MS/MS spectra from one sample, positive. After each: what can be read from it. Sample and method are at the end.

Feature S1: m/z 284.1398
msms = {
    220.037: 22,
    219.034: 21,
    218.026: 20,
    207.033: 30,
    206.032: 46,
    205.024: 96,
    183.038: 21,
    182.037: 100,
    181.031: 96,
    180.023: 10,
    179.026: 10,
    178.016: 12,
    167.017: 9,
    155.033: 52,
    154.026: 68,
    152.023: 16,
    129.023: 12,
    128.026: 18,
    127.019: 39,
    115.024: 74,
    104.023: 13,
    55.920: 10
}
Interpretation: Ion formula C16H18N3O2+; adduct and structure open. A better scan would help confirm this. Some main peaks are unassigned, so the spectrum may be mixed. Observed at 1.0 min.

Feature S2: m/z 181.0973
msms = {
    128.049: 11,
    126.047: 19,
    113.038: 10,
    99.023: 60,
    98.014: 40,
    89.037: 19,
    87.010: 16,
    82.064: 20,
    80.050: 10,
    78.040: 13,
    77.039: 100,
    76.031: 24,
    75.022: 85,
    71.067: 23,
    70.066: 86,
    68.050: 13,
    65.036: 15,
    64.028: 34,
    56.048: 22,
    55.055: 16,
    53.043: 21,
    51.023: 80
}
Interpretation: Tentative composition C9H13N2O2+. A better scan would help confirm this. Observed at 1.0 min.
Annotated peaks: 51.023: C4H3+; 55.055: C4H7+; 56.048: C3H6N+; 68.050: C4H6N+; 70.066: C4H8N+; 77.039: C6H5+; 80.050: C5H6N+; 82.064: C5H8N+; 89.037: C7H5+; 128.049: C9H6N+

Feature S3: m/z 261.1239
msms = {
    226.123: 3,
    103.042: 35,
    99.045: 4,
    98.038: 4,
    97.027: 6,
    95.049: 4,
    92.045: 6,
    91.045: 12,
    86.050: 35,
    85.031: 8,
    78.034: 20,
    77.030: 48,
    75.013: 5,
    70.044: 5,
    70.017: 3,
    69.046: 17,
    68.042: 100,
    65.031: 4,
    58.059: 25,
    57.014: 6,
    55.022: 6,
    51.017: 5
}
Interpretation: Tentative composition C14H17N2O3+. A better scan would help confirm this. Some main peaks are unassigned, so the spectrum may be mixed. Observed at 1.1 min.

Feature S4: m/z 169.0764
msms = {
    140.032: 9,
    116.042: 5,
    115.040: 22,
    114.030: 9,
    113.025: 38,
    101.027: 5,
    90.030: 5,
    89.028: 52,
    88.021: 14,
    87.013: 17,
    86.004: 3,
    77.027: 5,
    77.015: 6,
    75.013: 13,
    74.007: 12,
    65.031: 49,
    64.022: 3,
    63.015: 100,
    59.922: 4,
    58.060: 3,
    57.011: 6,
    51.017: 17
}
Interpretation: Ion formula C11H9N2+; adduct and structure open. A better scan would help confirm this. Some main peaks are unassigned, so the spectrum may be mixed. Observed at 1.1 min.

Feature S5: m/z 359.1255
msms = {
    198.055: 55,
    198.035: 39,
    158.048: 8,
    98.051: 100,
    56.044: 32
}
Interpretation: Tentative composition C22H16N4Na+. This ion alone may not settle the call. Some main peaks are unassigned, so the spectrum may be mixed. Observed at 1.1 min.

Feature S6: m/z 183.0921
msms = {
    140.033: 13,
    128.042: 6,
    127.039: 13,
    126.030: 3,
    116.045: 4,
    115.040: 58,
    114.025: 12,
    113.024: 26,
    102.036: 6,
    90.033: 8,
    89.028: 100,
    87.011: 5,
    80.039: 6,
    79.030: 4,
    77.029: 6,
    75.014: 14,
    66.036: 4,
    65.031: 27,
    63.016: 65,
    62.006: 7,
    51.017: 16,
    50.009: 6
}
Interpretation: Tentative composition C12H11N2+. A better scan would help confirm this. Some main peaks are unassigned, so the spectrum may be mixed. Observed at 1.1 min.

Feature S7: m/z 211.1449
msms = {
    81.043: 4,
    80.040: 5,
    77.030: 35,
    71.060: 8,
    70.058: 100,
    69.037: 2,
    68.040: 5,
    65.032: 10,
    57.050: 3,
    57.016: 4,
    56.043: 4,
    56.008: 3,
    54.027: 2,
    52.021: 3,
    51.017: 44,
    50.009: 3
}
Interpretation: Tentative composition C11H19N2O2+. A better scan would help confirm this. Some main peaks are unassigned, so the spectrum may be mixed. Observed at 1.1 min.

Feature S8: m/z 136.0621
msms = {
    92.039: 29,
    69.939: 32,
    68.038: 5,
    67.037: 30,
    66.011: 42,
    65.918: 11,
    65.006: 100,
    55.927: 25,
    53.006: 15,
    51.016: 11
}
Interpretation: Tentative composition C5H6N5+. A better scan would help confirm this. Some main peaks are unassigned, so the spectrum may be mixed. Observed at 1.2 min.

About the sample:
Sample origin: Antarctic bacteria
Mass spectrometer: Agilent QTOF
Preparation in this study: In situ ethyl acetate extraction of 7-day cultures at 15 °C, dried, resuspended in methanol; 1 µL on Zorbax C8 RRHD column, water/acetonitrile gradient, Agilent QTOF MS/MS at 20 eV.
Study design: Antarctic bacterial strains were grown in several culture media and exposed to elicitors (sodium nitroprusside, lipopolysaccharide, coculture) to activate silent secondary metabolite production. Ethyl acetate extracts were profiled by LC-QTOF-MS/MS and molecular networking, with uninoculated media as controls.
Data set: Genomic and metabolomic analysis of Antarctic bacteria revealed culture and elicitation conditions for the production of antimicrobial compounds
